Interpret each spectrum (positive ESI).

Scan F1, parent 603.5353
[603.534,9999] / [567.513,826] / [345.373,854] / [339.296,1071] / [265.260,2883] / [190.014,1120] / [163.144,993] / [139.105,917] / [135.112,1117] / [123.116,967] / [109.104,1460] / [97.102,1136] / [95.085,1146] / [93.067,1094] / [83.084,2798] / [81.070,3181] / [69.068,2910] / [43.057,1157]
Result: Composition C39H71O4+; not identified further. Retention time: 10.9 min.

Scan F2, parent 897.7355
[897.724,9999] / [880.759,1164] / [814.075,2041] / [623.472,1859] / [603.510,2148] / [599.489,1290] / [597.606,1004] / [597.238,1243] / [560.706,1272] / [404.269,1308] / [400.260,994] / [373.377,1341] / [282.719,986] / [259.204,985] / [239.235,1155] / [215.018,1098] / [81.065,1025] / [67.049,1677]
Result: Tentative composition C55H102KO6+. This ion alone may not settle the call. Retention time: 10.9 min.

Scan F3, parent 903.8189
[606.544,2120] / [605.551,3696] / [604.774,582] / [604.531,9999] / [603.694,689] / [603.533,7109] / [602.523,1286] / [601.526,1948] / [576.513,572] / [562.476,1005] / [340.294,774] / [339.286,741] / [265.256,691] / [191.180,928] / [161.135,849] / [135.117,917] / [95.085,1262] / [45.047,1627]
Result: Composition C57H108NO6+; not identified further. What was isolated is the M+1 isotope of that ion. Retention time: 11.0 min.

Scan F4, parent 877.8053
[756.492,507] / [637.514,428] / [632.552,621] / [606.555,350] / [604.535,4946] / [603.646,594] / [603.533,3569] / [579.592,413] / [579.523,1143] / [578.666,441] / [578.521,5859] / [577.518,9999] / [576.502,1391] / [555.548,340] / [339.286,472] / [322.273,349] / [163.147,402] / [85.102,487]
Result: Tentative composition C55H106NO6+. Retention time: 11.0 min.

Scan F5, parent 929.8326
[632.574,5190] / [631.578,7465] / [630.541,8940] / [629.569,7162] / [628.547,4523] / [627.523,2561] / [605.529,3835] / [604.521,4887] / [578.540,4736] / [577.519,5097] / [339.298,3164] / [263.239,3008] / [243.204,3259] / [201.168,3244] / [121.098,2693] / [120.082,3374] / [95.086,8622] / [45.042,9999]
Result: Tentative composition C59H110NO6+. What was isolated is the M+1 isotope of that ion. Retention time: 11.1 min.

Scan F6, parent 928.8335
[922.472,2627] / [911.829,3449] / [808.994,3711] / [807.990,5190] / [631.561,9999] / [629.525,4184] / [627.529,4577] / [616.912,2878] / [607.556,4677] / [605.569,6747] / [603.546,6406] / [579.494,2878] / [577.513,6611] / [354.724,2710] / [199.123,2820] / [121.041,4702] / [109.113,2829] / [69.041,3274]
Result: Composition C59H110NO6+; not identified further. Some main peaks are unassigned, so the spectrum may be mixed. Retention time: 11.1 min.

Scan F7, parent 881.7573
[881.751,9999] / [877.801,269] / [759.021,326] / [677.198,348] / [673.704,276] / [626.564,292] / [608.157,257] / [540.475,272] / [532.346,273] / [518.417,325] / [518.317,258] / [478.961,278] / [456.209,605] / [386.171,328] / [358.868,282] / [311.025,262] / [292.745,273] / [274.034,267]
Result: Tentative composition C55H102NaO6+. This ion alone may not settle the call. Retention time: 11.1 min.

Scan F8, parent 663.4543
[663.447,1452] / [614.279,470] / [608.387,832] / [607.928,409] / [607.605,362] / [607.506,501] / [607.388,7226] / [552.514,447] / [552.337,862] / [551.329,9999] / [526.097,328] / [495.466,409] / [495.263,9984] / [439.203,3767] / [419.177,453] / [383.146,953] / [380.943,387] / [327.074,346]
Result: [M+H]+ of C42H63O4P; probably Tris(2,4-di-tert-butylphenyl)phosphate, CC(C)(C)c1ccc(OP(=O)(Oc2ccc(C(C)(C)C)cc2C(C)(C)C)Oc2ccc(C(C)(C)C)cc2C(C)(C)C)c(C(C)(C)C)c1 or a near isomer. Likely class: Organic phosphoric acids and derivatives. Estimated probability 0.71. Retention time: 11.3 min.
Structure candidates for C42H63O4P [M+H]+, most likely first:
- Tris(2,4-di-tert-butylphenyl)phosphate, CC(C)(C)c1ccc(OP(=O)(Oc2ccc(C(C)(C)C)cc2C(C)(C)C)Oc2ccc(C(C)(C)C)cc2C(C)(C)C)c(C(C)(C)C)c1 0.40
- other 0.60
Assigned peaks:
- 439.203 = C26H32O4P+
- 495.263 = C30H40O4P+
- 551.329 = C34H48O4P+
- 607.388 = C38H56O4P+ loss of C4H8
- 663.447 = precursor

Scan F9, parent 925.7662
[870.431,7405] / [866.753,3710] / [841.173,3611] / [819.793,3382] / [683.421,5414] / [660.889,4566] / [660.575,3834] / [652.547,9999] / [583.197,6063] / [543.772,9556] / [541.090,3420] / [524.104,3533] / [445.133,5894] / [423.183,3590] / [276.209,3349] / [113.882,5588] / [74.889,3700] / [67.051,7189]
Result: Tentative composition C57H106KO6+. This ion alone may not settle the call. Retention time: 11.3 min.

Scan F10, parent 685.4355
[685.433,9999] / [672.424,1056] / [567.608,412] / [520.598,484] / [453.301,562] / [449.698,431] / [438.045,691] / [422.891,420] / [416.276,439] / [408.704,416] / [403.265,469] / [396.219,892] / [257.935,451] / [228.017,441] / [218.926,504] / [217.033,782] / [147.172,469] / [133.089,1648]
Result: Composition C42H63NaO4P+; not identified further. This ion alone may not settle the call. Retention time: 11.3 min.

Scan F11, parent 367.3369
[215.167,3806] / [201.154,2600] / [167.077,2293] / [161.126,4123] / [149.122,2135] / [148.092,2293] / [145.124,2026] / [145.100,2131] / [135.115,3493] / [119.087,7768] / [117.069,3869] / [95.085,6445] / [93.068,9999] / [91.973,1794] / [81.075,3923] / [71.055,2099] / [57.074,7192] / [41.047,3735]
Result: Tentative composition C27H43+. This scan alone may not settle the call. Some main peaks are unassigned, so the spectrum may be mixed. Retention time: 11.4 min.

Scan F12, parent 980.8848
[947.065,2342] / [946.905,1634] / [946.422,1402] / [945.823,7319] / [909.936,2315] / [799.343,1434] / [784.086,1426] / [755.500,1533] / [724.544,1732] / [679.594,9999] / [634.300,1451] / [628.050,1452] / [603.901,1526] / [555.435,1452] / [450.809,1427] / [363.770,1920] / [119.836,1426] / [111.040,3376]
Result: Likely formula C60H114O8 ([M+NH4]+, ion C60H118NO8+). Some main peaks are unassigned, so the spectrum may be mixed. Retention time: 11.4 min.

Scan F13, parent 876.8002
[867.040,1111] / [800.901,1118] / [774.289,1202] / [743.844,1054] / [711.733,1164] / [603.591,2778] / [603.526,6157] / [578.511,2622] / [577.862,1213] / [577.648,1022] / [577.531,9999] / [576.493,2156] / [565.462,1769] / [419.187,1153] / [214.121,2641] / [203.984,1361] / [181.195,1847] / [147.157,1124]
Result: Tentative composition C55H106NO6+. Retention time: 11.5 min.

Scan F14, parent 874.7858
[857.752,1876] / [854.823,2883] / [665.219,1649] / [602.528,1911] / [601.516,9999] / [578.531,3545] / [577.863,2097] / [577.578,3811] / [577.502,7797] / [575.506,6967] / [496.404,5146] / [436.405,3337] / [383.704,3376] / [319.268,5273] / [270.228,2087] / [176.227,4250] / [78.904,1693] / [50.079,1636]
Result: Composition C55H104NO6+; not identified further. Retention time: 11.5 min.

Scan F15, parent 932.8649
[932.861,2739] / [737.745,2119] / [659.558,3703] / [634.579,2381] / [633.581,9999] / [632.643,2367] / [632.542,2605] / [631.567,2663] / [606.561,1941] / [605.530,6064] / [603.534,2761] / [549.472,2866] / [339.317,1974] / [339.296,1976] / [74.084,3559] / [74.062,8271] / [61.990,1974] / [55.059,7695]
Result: Composition C59H114NO6+; not identified further. Some main peaks are unassigned, so the spectrum may be mixed. Retention time: 11.6 min.

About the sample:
Source: Rattus norvegicus
Material: plasma
Treatment: whole grain waxy flour control
Group: pooled sample per diet group
Method: lipidomics CSH MS/MS positive
Data set: Metabolomics Workbench ST000343 - GNPS - Modification of metabolites by gut microbiota in response to diet
